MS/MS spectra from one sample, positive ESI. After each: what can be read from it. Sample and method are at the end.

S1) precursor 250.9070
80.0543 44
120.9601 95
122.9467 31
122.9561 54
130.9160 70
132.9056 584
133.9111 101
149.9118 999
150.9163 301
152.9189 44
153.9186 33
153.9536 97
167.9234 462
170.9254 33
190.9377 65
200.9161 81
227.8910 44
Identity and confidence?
Likely inorganic or metal-containing ion. (p = 0.80). Retention time: 0.1 min.

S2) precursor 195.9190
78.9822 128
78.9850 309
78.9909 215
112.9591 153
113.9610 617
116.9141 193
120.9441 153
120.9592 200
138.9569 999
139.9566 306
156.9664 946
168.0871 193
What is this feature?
Likely inorganic or metal-containing ion. (p = 0.65). Retention time: 0.1 min.

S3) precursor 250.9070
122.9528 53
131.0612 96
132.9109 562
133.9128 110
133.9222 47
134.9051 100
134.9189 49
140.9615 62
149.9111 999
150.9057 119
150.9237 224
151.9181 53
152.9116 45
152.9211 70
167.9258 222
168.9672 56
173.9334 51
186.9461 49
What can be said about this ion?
Likely inorganic or metal-containing ion. (p = 0.80). Retention time: 0.1 min.

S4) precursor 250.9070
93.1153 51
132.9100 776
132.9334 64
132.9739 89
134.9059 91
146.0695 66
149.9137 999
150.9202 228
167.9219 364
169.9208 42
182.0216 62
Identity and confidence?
Likely inorganic or metal-containing ion. (p = 0.80). Retention time: 0.1 min.

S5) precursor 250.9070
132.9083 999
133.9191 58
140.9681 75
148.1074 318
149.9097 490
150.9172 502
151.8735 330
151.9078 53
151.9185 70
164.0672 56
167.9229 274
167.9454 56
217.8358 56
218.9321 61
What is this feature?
Likely inorganic or metal-containing ion. (p = 0.80). Retention time: 0.0 min.

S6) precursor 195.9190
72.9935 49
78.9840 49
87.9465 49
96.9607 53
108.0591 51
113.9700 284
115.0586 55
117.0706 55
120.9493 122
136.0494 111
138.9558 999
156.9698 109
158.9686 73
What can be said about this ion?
Likely inorganic or metal-containing ion. A better scan would help confirm this. (p = 0.78). Retention time: 0.1 min.

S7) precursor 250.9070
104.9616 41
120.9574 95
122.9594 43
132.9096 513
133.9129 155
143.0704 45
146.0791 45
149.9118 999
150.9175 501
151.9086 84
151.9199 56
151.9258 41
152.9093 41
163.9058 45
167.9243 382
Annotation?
Likely inorganic or metal-containing ion. (p = 0.80). Retention time: 0.1 min.

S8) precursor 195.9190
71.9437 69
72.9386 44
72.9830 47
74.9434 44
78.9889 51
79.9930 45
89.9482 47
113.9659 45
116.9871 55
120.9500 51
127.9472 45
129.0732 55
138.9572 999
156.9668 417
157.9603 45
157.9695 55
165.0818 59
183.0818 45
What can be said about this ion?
Likely inorganic or metal-containing ion. (p = 0.80). Retention time: 0.0 min.
